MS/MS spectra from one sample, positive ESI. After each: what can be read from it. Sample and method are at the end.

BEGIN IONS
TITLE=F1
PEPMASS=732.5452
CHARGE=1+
71.085 11 C5H11+
87.044 7 C4H7O2+
89.060 47 C4H9O2+
97.099 8
117.091 11 C6H13O2+
125.132 7 C9H17+
133.085 22 C6H13O3+
134.086 7
135.102 5 C6H15O3+
161.115 5
177.112 32 C8H17O4+
178.113 6
221.138 7 C10H21O5+
265.163 12 C12H25O6+
278.898 6
282.247 6
301.275 10 C18H37O3+
302.272 5
397.233 4
475.321 7
488.260 5
547.330 7 C24H51O13+
599.062 4
672.487 5 C33H70NO12+ loss of C3H8O
711.481 5
715.513 35
716.520 13
732.546 100 C36H78NO13+ precursor
END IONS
Tentatively CCCCCCCCCCCCOCCOCCOCCOCCOCCOCCOCCOCCOCCOCCOCCOCCO or a related isomer (C36H74O13, [M+NH4]+). Likely class: Organooxygen compounds. Confidence 0.51. Observed at 1259 s.
Chance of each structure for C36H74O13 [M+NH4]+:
CCCCCCCCCCCCOCCOCCOCCOCCOCCOCCOCCOCCOCCOCCOCCOCCO: 0.38
CCCCCCCOCCOCCOCCOCCOCCOCCOCCOCCOCCOCCOCCOCCOCCCCC: 0.04
not listed: 0.58

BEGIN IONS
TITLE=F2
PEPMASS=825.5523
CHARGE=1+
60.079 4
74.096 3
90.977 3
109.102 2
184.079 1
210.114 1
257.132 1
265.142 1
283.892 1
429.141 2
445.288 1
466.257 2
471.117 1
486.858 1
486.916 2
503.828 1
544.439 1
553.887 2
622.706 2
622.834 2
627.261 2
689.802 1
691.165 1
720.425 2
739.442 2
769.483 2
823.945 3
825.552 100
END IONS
Tentative composition C40H82NaO15+. This ion alone may not settle the call. Observed at 1261 s.

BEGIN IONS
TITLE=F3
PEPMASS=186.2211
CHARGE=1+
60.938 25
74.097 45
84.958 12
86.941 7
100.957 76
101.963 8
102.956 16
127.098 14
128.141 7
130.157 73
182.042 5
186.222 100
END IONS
Ion formula C12H28N+; adduct and structure open. A better scan would help confirm this. Some main peaks are unassigned, so the spectrum may be mixed. Observed at 1261 s.

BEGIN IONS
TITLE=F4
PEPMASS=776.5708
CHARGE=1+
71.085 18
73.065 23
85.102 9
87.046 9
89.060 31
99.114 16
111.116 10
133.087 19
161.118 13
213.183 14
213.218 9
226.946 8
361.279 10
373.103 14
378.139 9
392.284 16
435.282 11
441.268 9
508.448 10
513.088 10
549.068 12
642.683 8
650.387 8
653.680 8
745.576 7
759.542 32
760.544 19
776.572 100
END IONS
Tentative composition C38H82NO14+. A better scan would help confirm this. Observed at 1261 s.

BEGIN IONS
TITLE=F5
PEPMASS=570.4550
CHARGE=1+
85.102 17
89.059 81 C4H9O2+
117.090 17 C6H13O2+
119.107 9 C6H15O2+
126.135 14
127.147 8 C9H19+
133.085 100 C6H13O3+
151.069 9
161.131 8
177.110 13
188.101 18
218.919 10
221.132 12 C17H17+
242.939 18
266.169 9
267.177 13
315.287 24
353.205 9
371.227 30 C16H35O9+
372.231 19
373.234 9
426.256 11
483.304 7
485.337 9
502.295 11
553.422 9
555.352 9
570.451 17 C29H64NO9+ precursor
END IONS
Ion formula C29H64NO9+; adduct and structure open. A better scan would help confirm this. Confidence 0.93. Observed at 1264 s.
Chance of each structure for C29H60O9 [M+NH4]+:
CCCCCCCCCCCCCOCCOCCOCCOCCOCCOCCOCCOCCO: 0.24
CCCCCCCCOCCOCCOCCOCCOCCOCCOCCOCCOCCCCC: 0.03
CC(C)CCCCCCCCCCOCCOCCOCCOCCOCCOCCOCCOCCO: 0.03
not listed: 0.70

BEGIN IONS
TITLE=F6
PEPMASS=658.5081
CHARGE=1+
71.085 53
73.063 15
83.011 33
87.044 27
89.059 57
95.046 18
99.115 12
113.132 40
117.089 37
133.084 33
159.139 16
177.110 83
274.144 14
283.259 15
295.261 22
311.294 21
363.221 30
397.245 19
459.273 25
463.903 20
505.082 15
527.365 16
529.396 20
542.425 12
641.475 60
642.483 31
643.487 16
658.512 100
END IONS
C33H72NO11+; most likely C33H68O11 as [M+NH4]+. No structure assigned. Observed at 1264 s.

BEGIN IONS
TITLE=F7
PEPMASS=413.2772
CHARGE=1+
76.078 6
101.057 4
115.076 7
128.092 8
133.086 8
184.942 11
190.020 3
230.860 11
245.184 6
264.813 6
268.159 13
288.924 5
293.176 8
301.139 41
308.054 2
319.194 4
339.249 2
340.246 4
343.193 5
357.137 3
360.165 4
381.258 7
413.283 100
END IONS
Unassigned. Observed at 1266 s.

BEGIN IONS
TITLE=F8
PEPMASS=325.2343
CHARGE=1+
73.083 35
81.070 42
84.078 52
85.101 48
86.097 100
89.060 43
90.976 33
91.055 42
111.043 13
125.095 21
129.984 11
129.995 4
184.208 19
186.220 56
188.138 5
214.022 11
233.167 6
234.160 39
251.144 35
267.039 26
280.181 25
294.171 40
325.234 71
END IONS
No confident match or formula. Observed at 1266 s.

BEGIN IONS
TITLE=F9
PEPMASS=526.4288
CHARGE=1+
67.015 9
71.085 36 C5H11+
85.101 15 C6H13+
89.059 100
90.062 10
90.978 14
113.131 5
133.085 51
177.111 36
178.115 5
183.212 5
220.991 7
221.138 14
239.151 9
255.116 14
271.159 7
274.801 6
283.175 5 C12H27O7+
327.198 38
328.206 20
350.049 5
353.249 5
413.298 8
461.225 5
464.349 6
494.794 6
497.651 10
510.404 8
END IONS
Tentative composition C27H60NO8+. A better scan would help confirm this. Confidence 0.78. Observed at 1267 s.

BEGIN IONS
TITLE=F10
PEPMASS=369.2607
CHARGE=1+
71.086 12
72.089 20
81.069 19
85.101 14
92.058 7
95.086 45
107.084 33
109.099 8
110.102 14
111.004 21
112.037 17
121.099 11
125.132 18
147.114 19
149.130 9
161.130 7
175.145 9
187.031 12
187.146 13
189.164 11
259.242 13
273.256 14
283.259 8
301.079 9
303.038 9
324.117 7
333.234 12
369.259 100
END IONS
Neutral losses: C3H2O3 to 283.259. Observed at 1269 s.

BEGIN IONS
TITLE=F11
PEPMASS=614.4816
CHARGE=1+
69.068 10
85.100 7
89.060 100 C4H9O2+
104.107 13
113.133 16 C8H17+
114.133 13
133.084 44
144.038 8
151.084 14
177.112 40 C8H17O4+
184.213 9
243.929 10
265.159 16 C19H21O+
332.280 9 C18H38NO4+
347.248 8
371.218 11
410.855 15
415.251 42 C18H39O10+
417.251 11
475.246 8
546.354 14
557.302 7
559.328 9
570.826 9
584.450 7
594.361 9
597.456 32 C31H65O10+ loss of NH3
614.483 54 C31H68NO10+ precursor
END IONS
Tentative composition C31H68NO10+. Confidence 0.57. Observed at 1270 s.
Chance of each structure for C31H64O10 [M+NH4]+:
CCCCCCCCCCCCCOCCOCCOCCOCCOCCOCCOCCOCCOCCO: 0.13
not listed: 0.87

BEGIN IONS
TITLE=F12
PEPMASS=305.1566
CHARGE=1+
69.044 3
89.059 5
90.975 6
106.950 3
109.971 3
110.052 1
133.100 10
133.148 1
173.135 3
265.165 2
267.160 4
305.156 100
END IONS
Tentatively Hexaethylene glycol, OCCOCCOCCOCCOCCOCCO (C12H26O7, [M+Na]+). Observed at 1272 s.

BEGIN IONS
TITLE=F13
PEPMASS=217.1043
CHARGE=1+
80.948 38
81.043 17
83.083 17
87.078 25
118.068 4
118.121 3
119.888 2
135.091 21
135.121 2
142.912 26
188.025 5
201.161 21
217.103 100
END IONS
Likely inorganic or metal-containing ion. A better scan would help confirm this. Confidence 0.75. Observed at 1272 s.

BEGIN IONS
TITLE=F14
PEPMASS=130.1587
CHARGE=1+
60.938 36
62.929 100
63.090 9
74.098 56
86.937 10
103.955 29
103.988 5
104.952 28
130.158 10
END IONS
Tentative composition C8H20N+. A better scan would help confirm this. Some main peaks are unassigned, so the spectrum may be mixed. Observed at 1275 s.

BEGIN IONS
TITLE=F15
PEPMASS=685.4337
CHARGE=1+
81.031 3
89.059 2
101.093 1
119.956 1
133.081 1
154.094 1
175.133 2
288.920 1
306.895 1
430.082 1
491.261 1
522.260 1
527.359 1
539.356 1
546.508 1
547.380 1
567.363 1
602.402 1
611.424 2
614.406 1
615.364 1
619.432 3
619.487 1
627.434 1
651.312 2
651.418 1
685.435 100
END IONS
Ion formula C42H63NaO4P+; adduct and structure open. This ion alone may not settle the call. Observed at 1277 s.

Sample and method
Organism: Homo sapiens
MS platform: 6540 Q-TOF LC/MS
Preparation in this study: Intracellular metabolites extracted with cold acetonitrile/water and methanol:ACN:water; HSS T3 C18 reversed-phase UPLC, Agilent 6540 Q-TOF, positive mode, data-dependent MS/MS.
Sample: material: MAIT cells (CD161+ TCR Va7.2+), intracellular extract; time: 16 h; treatment: IL-12/IL-18 plus anti-CD3/CD28
Title: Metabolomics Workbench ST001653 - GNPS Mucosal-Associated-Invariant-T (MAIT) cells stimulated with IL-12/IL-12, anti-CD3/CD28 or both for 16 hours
